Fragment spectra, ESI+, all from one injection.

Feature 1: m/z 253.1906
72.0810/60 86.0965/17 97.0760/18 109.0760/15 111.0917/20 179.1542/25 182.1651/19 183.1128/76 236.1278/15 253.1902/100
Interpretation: Small ions: 111.0917 C6H11N2+, 109.0760 C6H9N2+, 97.0760 C5H9N2+, 86.0965 C5H12N+, 72.0810 C4H10N+. Ranked ion formulas (unconfirmed): C14H25N2O2+, score 0.34. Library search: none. It comes off at 1.1 min.

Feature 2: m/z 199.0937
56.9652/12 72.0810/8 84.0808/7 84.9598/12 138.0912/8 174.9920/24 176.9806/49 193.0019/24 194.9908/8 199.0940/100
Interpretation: Formula: undetermined. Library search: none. It comes off at 1.2 min.

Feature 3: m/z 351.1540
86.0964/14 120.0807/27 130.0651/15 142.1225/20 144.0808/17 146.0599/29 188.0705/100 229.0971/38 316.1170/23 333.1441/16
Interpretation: Reads as metal adduct ion. Estimated probability 0.54. It comes off at 1.2 min.

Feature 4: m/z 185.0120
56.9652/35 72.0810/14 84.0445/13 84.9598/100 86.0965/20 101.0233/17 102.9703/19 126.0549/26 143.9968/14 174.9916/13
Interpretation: Small ions: 84.0445 C4H6NO+. Formula: undetermined. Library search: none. It comes off at 1.2 min.

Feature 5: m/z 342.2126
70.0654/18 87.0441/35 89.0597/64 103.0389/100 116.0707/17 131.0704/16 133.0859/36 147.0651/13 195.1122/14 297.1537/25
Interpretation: [M+NH4]+ of C14H28O8; a weak lead is CCOC(=O)COCCOCCOCCOCCOCCO or something close to it. Estimated probability 0.50. It comes off at 1.2 min.
Ranked candidates for C14H28O8 [M+NH4]+: CCOC(=O)COCCOCCOCCOCCOCCO 42%; something else 58%
Peak formulas, by exact mass: 87.0441 C4H7O2+; 89.0597 C4H9O2+; 103.0389 C4H7O3+; 131.0704 C6H11O3+; 147.0651 C6H11O4+; 297.1537 C12H25O8+ loss of C2H7N

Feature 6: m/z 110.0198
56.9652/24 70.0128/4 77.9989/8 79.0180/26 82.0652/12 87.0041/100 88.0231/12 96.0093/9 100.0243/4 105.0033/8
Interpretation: Probably not a sample metabolite as such: magnesium adduct ion, MgC2H4N3O+. This scan alone may not settle the call. Estimated probability 0.89. It comes off at 1.2 min.

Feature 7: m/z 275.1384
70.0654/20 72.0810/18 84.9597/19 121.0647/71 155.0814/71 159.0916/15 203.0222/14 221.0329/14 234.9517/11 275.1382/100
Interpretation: C15H19N2O3+; most likely C15H18N2O3 as [M+H]+. No structure assigned. This scan alone may not settle the call. Estimated probability 0.75. It comes off at 1.2 min.
Peak formulas, by exact mass: 70.0654 C4H8N+; 72.0810 C4H10N+; 121.0647 C8H9O+; 155.0814 C7H11N2O2+; 159.0916 C10H11N2+; 275.1382 C15H19N2O3+ (precursor)

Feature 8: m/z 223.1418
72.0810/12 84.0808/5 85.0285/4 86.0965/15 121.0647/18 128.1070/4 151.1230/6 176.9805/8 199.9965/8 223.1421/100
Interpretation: C10H20N2NaO2+; most likely C10H20N2O2 as [M+Na]+. No structure assigned. Another ion of the same compound would help confirm this. Estimated probability 0.77. It comes off at 1.2 min.
Peak formulas, by exact mass: 72.0810 C4H10N+; 84.0808 C5H10N+; 85.0285 C4H5O2+; 86.0965 C5H12N+; 121.0647 C8H9O+; 128.1070 C7H14NO+ loss of C3H6NNaO; 151.1230 C9H15N2+ loss of CH5NaO2; 223.1421 C10H20N2NaO2+ (precursor)

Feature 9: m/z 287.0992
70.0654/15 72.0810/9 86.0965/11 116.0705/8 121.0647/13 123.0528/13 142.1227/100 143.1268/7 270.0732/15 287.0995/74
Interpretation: Tentative composition C13H16N2NaO4+. This scan alone may not settle the call. It comes off at 1.2 min.

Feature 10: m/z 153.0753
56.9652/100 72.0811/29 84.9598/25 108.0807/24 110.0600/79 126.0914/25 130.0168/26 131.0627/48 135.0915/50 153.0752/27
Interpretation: Small ions: 110.0600 C6H8NO+. Formula: undetermined. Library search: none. It comes off at 1.2 min.

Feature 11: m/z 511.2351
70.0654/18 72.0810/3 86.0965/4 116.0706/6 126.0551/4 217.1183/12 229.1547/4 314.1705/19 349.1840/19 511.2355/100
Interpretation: Precursor loses C6H10O5 to 349.1840. Small ions: 126.0551 C6H8NO2+, 116.0706 C5H10NO2+, 86.0965 C5H12N+, 72.0810 C4H10N+, 70.0654 C4H8N+. Formula: undetermined. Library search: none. It comes off at 1.2 min.

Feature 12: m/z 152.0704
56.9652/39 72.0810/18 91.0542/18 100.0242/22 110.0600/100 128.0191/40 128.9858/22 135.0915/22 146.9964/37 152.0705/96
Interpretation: C8H10NO2+; most likely C8H9NO2 as [M+H]+. No structure assigned. It comes off at 1.2 min.

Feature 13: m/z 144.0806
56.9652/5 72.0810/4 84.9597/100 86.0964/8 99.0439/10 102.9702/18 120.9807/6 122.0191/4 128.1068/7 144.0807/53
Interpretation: Tentative composition C10H10N+. Some main peaks are unassigned, so the spectrum may be mixed. It comes off at 1.3 min.

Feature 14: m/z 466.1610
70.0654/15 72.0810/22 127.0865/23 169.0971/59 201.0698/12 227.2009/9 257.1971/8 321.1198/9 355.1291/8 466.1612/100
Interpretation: Small ions: 127.0865 C6H11N2O+, 72.0810 C4H10N+, 70.0654 C4H8N+. Ranked ion formulas (unconfirmed): C19H29N3NaO7S+, score 0.14. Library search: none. It comes off at 1.3 min.

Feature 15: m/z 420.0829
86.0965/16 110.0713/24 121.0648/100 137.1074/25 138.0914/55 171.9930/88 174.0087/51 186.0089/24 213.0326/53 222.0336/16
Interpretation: Ranked ion formulas (unconfirmed): C16H17F3N3O5S+, score 0.56. If right, neutral C16H16F3N3O5S, [M+H]+. If C16H17F3N3O5S+: fragment formulas: 138.0914 C8H12NO+, 137.1074 C8H13N2+, 121.0648 C8H9O+, 110.0713 C5H8N3+, 86.0965 C5H12N+. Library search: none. It comes off at 1.3 min.

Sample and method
Source: Homo sapiens
Acquired on: Q Exactive
Study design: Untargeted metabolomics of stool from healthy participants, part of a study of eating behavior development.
Sample metadata: material: stool; method: C18 RP-UHPLC, Q Exactive, positive mode; clinical group: healthy; extract: ethanol-water (9:1)
Study: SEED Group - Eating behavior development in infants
